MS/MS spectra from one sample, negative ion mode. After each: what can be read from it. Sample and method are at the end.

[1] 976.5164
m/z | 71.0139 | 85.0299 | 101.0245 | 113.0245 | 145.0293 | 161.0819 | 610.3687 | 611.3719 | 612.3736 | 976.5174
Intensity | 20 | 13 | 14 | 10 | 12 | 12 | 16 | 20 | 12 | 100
Fragments with one fitting formula: 161.0819 C7H13O4-, 113.0245 C5H5O3-, 101.0245 C4H5O3-, 85.0299 C4H5O2-, 71.0139 C3H3O2-. Often a marker: 113.0245 (hexuronic acid or hexose fragment); isomers are possible. Energy setting: 27.5.

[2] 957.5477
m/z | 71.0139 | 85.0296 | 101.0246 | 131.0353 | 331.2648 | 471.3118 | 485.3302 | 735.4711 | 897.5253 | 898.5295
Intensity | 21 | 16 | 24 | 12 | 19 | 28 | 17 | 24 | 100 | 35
Fragments with one fitting formula: 131.0353 C5H7O4-, 101.0246 C4H5O3-, 85.0296 C4H5O2-, 71.0139 C3H3O2-. Energy setting: 27.5.

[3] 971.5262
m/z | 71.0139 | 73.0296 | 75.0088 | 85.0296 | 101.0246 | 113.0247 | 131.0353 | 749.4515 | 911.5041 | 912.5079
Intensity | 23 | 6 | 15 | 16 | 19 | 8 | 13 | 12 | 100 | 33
Best ion formula, uncertain: C55H75N2O13-. Energy setting: 27.5.

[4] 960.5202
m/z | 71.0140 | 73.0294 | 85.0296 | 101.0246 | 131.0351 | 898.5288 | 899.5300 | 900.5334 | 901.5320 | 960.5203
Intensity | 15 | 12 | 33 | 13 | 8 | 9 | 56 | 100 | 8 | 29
Fragments with one fitting formula: 131.0351 C5H7O4-, 101.0246 C4H5O3-, 85.0296 C4H5O2-, 73.0294 C3H5O2-, 71.0140 C3H3O2-. Energy setting: 27.5.

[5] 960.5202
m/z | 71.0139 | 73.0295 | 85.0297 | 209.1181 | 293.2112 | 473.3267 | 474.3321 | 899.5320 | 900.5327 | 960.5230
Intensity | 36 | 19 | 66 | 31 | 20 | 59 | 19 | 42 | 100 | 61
Fragments with one fitting formula: 85.0297 C4H5O2-, 73.0295 C3H5O2-, 71.0139 C3H3O2-. Energy setting: 27.5.

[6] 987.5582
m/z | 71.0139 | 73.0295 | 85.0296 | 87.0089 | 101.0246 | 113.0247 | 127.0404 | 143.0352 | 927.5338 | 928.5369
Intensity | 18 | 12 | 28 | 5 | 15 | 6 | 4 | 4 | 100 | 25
Fragments with one fitting formula: 113.0247 C5H5O3-, 101.0246 C4H5O3-, 87.0089 C3H3O3-, 85.0296 C4H5O2-, 73.0295 C3H5O2-, 71.0139 C3H3O2-. Energy setting: 27.5.

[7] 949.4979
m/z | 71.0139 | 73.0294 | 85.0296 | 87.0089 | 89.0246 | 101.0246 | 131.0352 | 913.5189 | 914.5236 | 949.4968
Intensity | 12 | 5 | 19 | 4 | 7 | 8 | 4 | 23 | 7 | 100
Fragments with one fitting formula: 131.0352 C5H7O4-, 101.0246 C4H5O3-, 89.0246 C3H5O3-, 87.0089 C3H3O3-, 85.0296 C4H5O2-, 73.0294 C3H5O2-, 71.0139 C3H3O2-. Often a marker: 89.0246 (lactate); isomers are possible. Energy setting: 27.5.

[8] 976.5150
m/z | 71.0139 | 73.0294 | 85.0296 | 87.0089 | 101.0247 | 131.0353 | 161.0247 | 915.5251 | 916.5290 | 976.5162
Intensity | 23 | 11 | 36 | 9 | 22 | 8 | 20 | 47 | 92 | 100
Fragments with one fitting formula: 131.0353 C5H7O4-, 101.0247 C4H5O3-, 87.0089 C3H3O3-, 85.0296 C4H5O2-, 73.0294 C3H5O2-, 71.0139 C3H3O2-. Energy setting: 27.5.

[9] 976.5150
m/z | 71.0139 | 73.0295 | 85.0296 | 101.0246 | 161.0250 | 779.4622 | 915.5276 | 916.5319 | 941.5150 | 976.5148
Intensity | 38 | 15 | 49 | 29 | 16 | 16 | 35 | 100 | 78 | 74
Fragments with one fitting formula: 101.0246 C4H5O3-, 85.0296 C4H5O2-, 73.0295 C3H5O2-, 71.0139 C3H3O2-. Energy setting: 27.5.

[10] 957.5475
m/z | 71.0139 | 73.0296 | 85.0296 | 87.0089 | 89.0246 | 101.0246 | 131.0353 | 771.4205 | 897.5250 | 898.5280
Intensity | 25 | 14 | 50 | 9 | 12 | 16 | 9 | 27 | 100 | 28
Fragments with one fitting formula: 131.0353 C5H7O4-, 101.0246 C4H5O3-, 89.0246 C3H5O3-, 87.0089 C3H3O3-, 85.0296 C4H5O2-, 73.0296 C3H5O2-, 71.0139 C3H3O2-. Energy setting: 27.5.

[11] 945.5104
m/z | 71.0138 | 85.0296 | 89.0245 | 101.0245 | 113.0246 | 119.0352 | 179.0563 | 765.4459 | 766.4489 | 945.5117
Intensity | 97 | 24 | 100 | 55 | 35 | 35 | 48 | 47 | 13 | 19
Fragments with one fitting formula: 119.0352 C4H7O4-, 113.0246 C5H5O3-, 101.0245 C4H5O3-, 89.0245 C3H5O3-, 85.0296 C4H5O2-, 71.0138 C3H3O2-. Often a marker: 113.0246 (hexuronic acid or hexose fragment), 89.0245 (lactate); isomers are possible. Energy setting: 27.5.

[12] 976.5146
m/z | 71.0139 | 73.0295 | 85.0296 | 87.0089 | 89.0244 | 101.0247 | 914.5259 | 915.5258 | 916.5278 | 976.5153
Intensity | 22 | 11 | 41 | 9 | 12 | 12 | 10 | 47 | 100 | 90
Fragments with one fitting formula: 101.0247 C4H5O3-, 89.0244 C3H5O3-, 87.0089 C3H3O3-, 85.0296 C4H5O2-, 73.0295 C3H5O2-, 71.0139 C3H3O2-. Energy setting: 27.5.

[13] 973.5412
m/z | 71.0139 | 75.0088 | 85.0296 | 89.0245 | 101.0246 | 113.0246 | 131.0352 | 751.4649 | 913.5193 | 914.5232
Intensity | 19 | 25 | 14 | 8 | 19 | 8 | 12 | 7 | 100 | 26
Fragments with one fitting formula: 131.0352 C5H7O4-, 113.0246 C5H5O3-, 101.0246 C4H5O3-, 89.0245 C3H5O3-, 85.0296 C4H5O2-, 75.0088 C2H3O3-, 71.0139 C3H3O2-. Energy setting: 27.5.

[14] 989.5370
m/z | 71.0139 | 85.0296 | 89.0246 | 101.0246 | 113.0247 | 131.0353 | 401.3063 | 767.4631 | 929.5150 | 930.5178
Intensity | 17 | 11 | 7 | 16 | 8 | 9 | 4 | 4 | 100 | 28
Fragments with one fitting formula: 131.0353 C5H7O4-, 113.0247 C5H5O3-, 101.0246 C4H5O3-, 89.0246 C3H5O3-, 85.0296 C4H5O2-, 71.0139 C3H3O2-. Energy setting: 27.5.

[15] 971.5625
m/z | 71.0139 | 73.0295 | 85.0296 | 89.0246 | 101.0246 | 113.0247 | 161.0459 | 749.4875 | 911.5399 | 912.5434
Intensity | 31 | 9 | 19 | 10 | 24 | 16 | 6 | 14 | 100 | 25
Fragments with one fitting formula: 161.0459 C6H9O5-, 113.0247 C5H5O3-, 101.0246 C4H5O3-, 89.0246 C3H5O3-, 85.0296 C4H5O2-, 73.0295 C3H5O2-, 71.0139 C3H3O2-. Often a marker: 113.0247 (hexuronic acid or hexose fragment); isomers are possible. Energy setting: 27.5.

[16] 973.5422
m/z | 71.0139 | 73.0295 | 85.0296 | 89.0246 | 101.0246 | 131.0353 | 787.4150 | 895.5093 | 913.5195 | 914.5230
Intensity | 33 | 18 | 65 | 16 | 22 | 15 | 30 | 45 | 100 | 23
Fragments with one fitting formula: 131.0353 C5H7O4-, 101.0246 C4H5O3-, 89.0246 C3H5O3-, 85.0296 C4H5O2-, 73.0295 C3H5O2-, 71.0139 C3H3O2-. Often a marker: 89.0246 (lactate); isomers are possible. Energy setting: 27.5.

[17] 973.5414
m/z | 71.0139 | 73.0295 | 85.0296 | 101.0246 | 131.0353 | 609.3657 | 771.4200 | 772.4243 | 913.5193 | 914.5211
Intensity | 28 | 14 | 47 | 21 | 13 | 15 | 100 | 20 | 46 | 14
Fragments with one fitting formula: 131.0353 C5H7O4-, 101.0246 C4H5O3-, 85.0296 C4H5O2-, 73.0295 C3H5O2-, 71.0139 C3H3O2-. Energy setting: 27.5.

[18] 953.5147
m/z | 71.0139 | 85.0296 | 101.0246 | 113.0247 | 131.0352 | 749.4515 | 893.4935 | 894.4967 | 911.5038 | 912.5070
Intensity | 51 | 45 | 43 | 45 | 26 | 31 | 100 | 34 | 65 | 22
Fragments with one fitting formula: 131.0352 C5H7O4-, 113.0247 C5H5O3-, 101.0246 C4H5O3-, 85.0296 C4H5O2-, 71.0139 C3H3O2-. Often a marker: 113.0247 (hexuronic acid or hexose fragment); isomers are possible. Energy setting: 27.5.

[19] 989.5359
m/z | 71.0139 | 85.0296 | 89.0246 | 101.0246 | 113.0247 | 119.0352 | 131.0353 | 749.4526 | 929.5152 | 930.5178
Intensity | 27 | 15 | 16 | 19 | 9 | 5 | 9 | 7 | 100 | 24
Neutral losses: C2H4O2 to 929.5152. Fragments with one fitting formula: 131.0353 C5H7O4-, 119.0352 C4H7O4-, 113.0247 C5H5O3-, 101.0246 C4H5O3-, 89.0246 C3H5O3-, 85.0296 C4H5O2-, 71.0139 C3H3O2-. Often a marker: 89.0246 (lactate); isomers are possible. Energy setting: 27.5.

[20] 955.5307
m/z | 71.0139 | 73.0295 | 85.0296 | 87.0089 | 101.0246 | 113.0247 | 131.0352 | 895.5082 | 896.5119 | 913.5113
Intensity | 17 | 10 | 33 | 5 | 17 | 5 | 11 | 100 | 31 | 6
Fragments with one fitting formula: 131.0352 C5H7O4-, 113.0247 C5H5O3-, 101.0246 C4H5O3-, 87.0089 C3H3O3-, 85.0296 C4H5O2-, 73.0295 C3H5O2-, 71.0139 C3H3O2-. Energy setting: 27.5.

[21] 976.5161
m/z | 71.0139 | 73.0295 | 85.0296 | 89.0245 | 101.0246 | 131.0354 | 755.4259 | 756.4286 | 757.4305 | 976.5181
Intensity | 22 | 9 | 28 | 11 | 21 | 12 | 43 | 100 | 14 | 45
Fragments with one fitting formula: 131.0354 C5H7O4-, 101.0246 C4H5O3-, 89.0245 C3H5O3-, 85.0296 C4H5O2-, 73.0295 C3H5O2-, 71.0139 C3H3O2-. Energy setting: 27.5.

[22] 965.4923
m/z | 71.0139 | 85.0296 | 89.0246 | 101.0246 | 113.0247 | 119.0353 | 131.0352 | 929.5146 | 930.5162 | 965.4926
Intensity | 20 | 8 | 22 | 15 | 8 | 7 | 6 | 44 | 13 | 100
Fragments with one fitting formula: 131.0352 C5H7O4-, 119.0353 C4H7O4-, 113.0247 C5H5O3-, 101.0246 C4H5O3-, 89.0246 C3H5O3-, 85.0296 C4H5O2-, 71.0139 C3H3O2-. Often a marker: 113.0247 (hexuronic acid or hexose fragment), 89.0246 (lactate); isomers are possible. Energy setting: 27.5.

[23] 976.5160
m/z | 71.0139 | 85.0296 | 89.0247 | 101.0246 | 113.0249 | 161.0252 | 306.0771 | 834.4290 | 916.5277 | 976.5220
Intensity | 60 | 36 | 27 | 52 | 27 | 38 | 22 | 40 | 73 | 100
Fragments with one fitting formula: 113.0249 C5H5O3-, 101.0246 C4H5O3-, 89.0247 C3H5O3-, 85.0296 C4H5O2-, 71.0139 C3H3O2-. Often a marker: 113.0249 (hexuronic acid or hexose fragment), 89.0247 (lactate); isomers are possible. Energy setting: 27.5.

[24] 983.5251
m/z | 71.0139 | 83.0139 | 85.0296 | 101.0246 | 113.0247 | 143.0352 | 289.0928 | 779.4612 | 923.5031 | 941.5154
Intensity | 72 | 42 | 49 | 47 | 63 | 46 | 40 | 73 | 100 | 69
Neutral losses: C2H2O to 941.5154. Fragments with one fitting formula: 143.0352 C6H7O4-, 113.0247 C5H5O3-, 101.0246 C4H5O3-, 85.0296 C4H5O2-, 83.0139 C4H3O2-, 71.0139 C3H3O2-. Often a marker: 113.0247 (hexuronic acid or hexose fragment); isomers are possible. Energy setting: 27.5.

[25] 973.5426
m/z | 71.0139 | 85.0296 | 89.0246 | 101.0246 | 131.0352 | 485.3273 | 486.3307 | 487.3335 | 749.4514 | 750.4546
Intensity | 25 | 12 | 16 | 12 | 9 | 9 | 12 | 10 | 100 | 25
Fragments with one fitting formula: 131.0352 C5H7O4-, 101.0246 C4H5O3-, 89.0246 C3H5O3-, 85.0296 C4H5O2-, 71.0139 C3H3O2-. Often a marker: 89.0246 (lactate); isomers are possible. Energy setting: 27.5.

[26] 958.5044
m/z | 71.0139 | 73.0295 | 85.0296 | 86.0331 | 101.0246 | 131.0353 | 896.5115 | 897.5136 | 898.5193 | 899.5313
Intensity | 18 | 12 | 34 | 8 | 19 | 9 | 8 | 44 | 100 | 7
Fragments with one fitting formula: 131.0353 C5H7O4-, 101.0246 C4H5O3-, 85.0296 C4H5O2-, 73.0295 C3H5O2-, 71.0139 C3H3O2-. Energy setting: 27.5.

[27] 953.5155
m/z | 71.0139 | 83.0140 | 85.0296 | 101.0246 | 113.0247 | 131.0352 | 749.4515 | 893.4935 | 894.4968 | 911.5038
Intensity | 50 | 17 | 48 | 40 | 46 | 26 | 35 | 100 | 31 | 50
Fragments with one fitting formula: 131.0352 C5H7O4-, 113.0247 C5H5O3-, 101.0246 C4H5O3-, 85.0296 C4H5O2-, 83.0140 C4H3O2-, 71.0139 C3H3O2-. Often a marker: 113.0247 (hexuronic acid or hexose fragment); isomers are possible. Energy setting: 27.5.

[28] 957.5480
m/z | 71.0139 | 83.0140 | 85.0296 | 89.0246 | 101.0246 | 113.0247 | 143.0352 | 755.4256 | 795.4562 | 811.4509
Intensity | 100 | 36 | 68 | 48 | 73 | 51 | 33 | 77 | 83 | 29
Fragments with one fitting formula: 143.0352 C6H7O4-, 113.0247 C5H5O3-, 101.0246 C4H5O3-, 89.0246 C3H5O3-, 85.0296 C4H5O2-, 83.0140 C4H3O2-, 71.0139 C3H3O2-. Often a marker: 113.0247 (hexuronic acid or hexose fragment), 89.0246 (lactate); isomers are possible. Energy setting: 27.5.

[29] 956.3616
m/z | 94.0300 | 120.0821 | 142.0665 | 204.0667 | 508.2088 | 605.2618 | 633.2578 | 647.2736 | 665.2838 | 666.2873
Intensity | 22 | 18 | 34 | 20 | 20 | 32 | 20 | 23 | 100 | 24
Fragments with one fitting formula: 142.0665 C10H8N-, 120.0821 C8H10N-, 94.0300 C5H4NO-. Energy setting: 27.5.

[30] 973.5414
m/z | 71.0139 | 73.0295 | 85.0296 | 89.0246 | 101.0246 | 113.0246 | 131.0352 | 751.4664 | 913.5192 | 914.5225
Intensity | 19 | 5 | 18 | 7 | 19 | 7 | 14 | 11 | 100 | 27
Fragments with one fitting formula: 131.0352 C5H7O4-, 113.0246 C5H5O3-, 101.0246 C4H5O3-, 89.0246 C3H5O3-, 85.0296 C4H5O2-, 71.0139 C3H3O2-. Energy setting: 27.5.

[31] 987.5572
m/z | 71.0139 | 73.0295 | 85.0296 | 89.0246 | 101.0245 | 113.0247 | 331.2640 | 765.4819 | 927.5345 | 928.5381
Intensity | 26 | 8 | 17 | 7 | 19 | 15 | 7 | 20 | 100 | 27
Fragments with one fitting formula: 113.0247 C5H5O3-, 101.0245 C4H5O3-, 89.0246 C3H5O3-, 85.0296 C4H5O2-, 73.0295 C3H5O2-, 71.0139 C3H3O2-. Often a marker: 113.0247 (hexuronic acid or hexose fragment); isomers are possible. Energy setting: 27.5.

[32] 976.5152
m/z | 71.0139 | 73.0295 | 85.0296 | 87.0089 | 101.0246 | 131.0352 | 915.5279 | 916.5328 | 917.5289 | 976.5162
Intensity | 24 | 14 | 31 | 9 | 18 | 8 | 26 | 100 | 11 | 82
Fragments with one fitting formula: 131.0352 C5H7O4-, 101.0246 C4H5O3-, 87.0089 C3H3O3-, 85.0296 C4H5O2-, 73.0295 C3H5O2-, 71.0139 C3H3O2-. Energy setting: 27.5.

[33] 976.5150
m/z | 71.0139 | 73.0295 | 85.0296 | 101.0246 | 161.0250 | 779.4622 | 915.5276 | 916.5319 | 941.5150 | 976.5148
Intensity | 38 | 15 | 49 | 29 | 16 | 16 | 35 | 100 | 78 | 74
Fragments with one fitting formula: 101.0246 C4H5O3-, 85.0296 C4H5O2-, 73.0295 C3H5O2-, 71.0139 C3H3O2-. Energy setting: 27.5.

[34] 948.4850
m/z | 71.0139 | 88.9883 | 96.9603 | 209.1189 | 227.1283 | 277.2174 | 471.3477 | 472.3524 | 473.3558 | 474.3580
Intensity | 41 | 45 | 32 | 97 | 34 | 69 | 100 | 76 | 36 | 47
Fragments with one fitting formula: 71.0139 C3H3O2-. Energy setting: 27.5.

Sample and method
Source given for the study: Ziziphus jujuba
Acquired on: Q Exactive
Project: Reference metabolome of Ziziphus jujuba, several tissues, redundant spectra removed
